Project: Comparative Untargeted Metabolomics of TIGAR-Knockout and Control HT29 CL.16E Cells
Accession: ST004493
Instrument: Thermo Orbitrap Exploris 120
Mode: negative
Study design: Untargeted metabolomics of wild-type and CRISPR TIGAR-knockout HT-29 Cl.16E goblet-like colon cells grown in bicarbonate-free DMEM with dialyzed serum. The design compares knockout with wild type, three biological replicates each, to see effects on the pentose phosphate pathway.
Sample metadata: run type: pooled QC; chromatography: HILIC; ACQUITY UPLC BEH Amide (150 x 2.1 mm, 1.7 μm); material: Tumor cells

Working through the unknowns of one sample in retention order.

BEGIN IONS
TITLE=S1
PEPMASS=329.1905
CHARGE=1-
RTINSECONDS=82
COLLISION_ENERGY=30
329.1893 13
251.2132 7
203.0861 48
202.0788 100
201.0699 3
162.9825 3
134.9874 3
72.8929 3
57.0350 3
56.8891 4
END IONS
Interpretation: Probably not a sample metabolite as such: copper adduct ion, CuC18H34O-.

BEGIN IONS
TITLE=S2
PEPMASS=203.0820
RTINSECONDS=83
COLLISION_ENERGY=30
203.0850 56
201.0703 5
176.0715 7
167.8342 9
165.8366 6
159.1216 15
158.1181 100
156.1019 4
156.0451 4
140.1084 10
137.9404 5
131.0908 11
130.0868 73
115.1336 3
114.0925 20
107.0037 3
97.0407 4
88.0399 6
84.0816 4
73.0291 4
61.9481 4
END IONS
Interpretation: Composition C11H11N2O2-; not identified further. The spectrum may be mixed.

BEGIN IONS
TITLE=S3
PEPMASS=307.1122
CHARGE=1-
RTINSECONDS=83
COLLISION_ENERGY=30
233.0936 10 C12H13N2O3- (C3H6S lost)
230.1385 6
229.1344 47 C14H17N2O- (CH2O2S lost)
203.0857 47
202.0788 100
189.1035 3
137.0719 6 C7H9N2O- (C8H10O2S lost)
134.0614 7 C8H8NO- from *NC(=O)Cc1ccccc1
115.0517 6 C4H7N2O2- (C11H12OS lost)
98.0246 26 C4H4NO2-
91.0552 21 C7H7- from *Cc1ccccc1
END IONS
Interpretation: [M-H]- of C15H20N2O3S, probably benzylpenilloic acid, CC1(C)SC(CNC(=O)Cc2ccccc2)NC1C(=O)O. A better scan would help confirm this.
Chance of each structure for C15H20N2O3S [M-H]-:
benzylpenilloic acid, CC1(C)SC(CNC(=O)Cc2ccccc2)NC1C(=O)O 73%
none of these 27%

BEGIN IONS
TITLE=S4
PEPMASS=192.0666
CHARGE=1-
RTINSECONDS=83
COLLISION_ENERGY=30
192.0667 2 C10H10NO3- precursor
75.0280 1
74.0248 100 C2H4NO2- glycinate
END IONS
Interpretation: [M-H]- of C10H11NO3, probably Phenylacetylglycine, O=C(O)CNC(=O)Cc1ccccc1.
Chance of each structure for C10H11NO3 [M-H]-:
Phenylacetylglycine, O=C(O)CNC(=O)Cc1ccccc1 80%
none of these 20%

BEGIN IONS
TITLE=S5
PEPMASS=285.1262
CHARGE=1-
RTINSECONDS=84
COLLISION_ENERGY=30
285.1269 5 C14H22O4P- precursor
203.0859 6
202.0788 11
78.9590 100 O3P-
57.9756 2
END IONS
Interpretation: Ion formula probably C14H22O4P-.
Chance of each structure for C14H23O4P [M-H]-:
(2,4-ditert-butylphenyl) dihydrogen phosphate, CC(C)(C)c1ccc(OP(=O)(O)O)c(C(C)(C)C)c1 15%
(4-octylphenyl) dihydrogen phosphate, CCCCCCCCc1ccc(OP(=O)(O)O)cc1 4%
none of these 81%

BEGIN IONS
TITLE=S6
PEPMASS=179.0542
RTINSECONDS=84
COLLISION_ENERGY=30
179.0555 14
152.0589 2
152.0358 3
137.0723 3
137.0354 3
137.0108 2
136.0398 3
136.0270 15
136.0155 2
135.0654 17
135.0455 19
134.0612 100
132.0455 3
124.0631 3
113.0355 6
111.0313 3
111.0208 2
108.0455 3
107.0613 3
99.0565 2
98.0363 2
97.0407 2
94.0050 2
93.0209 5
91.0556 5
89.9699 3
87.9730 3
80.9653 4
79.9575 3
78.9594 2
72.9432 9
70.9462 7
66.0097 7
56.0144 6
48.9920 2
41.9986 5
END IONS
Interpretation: Fragments with one fitting formula: 113.0355 C4H5N2O2-, 91.0556 C7H7-, 56.0144 C2H2NO-. The spectrum may be mixed.

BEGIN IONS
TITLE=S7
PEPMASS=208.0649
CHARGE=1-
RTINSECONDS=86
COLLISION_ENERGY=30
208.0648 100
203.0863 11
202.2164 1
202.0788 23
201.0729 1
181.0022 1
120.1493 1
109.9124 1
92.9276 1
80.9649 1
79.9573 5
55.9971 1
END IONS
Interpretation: Ion formula probably C7H14NO4S-.

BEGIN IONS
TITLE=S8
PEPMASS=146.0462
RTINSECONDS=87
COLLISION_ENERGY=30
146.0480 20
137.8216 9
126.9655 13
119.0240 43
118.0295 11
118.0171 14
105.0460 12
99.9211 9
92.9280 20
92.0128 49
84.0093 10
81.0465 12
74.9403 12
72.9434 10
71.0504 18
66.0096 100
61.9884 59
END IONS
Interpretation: Composition C5H8NO4-; not identified further.

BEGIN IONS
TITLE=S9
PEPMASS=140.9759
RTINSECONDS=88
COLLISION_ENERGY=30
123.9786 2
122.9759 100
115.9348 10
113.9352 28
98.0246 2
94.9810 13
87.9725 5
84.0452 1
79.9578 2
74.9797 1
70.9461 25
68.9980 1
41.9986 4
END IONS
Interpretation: Reads as inorganic or metal-containing ion. The spectrum may be mixed.

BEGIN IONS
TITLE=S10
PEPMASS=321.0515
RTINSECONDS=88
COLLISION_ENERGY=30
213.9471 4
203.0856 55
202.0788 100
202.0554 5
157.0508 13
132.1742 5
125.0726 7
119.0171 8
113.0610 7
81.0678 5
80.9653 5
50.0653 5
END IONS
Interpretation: Fragments with one fitting formula: 157.0508 C7H9O4-, 113.0610 C6H9O2-.

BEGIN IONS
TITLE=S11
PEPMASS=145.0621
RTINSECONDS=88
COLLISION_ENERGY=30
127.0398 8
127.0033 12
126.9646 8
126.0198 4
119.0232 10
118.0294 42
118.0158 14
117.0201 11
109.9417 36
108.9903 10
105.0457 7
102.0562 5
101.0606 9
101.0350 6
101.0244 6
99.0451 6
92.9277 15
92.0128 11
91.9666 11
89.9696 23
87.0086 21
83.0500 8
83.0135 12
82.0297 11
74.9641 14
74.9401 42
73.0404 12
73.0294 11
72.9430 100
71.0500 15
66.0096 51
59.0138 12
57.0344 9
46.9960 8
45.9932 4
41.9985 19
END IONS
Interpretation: Ion formula probably C5H9N2O3-. The call may need more than this one scan.

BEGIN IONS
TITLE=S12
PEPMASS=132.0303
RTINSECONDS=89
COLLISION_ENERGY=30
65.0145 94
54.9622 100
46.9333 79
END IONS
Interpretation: Composition C4H6NO4-; not identified further. Some main peaks are unassigned, so the spectrum may be mixed.

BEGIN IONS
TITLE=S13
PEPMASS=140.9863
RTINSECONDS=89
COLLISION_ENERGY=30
140.9862 76 C2H5O5S- precursor
122.9756 100 C2H3O4S- (H2O lost)
115.9347 11
114.9391 2
113.9349 33
98.0246 2
94.9807 15 CH3O3S- (CH2O2 lost)
92.8935 1
87.9727 6
79.9573 3
70.9459 25
60.9313 1
42.9061 1
41.9985 3
END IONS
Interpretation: Ion formula probably C2H5O5S-. Class: Organic sulfonic acids and derivatives. The spectrum may be mixed.

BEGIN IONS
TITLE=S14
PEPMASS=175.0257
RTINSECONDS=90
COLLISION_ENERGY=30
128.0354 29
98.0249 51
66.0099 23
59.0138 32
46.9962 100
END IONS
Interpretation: Fragments with one fitting formula: 98.0249 C4H4NO2-, 59.0138 C2H3O2-.

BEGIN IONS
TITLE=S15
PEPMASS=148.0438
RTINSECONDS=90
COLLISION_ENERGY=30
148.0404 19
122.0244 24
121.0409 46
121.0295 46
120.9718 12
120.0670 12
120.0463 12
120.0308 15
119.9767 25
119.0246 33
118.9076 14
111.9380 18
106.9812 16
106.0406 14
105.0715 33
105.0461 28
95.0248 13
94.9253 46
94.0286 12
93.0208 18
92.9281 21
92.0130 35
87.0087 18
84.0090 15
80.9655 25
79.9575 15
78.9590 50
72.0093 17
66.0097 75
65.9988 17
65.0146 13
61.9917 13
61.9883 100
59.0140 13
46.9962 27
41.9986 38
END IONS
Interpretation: Fragments with one fitting formula: 72.0093 C2H2NO2-, 59.0140 C2H3O2-.

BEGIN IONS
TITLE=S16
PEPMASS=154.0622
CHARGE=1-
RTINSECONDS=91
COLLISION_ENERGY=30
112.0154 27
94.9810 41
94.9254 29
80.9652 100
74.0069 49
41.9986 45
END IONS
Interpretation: Ion formula probably C6H8N3O2-. Some main peaks are unassigned, so the spectrum may be mixed.
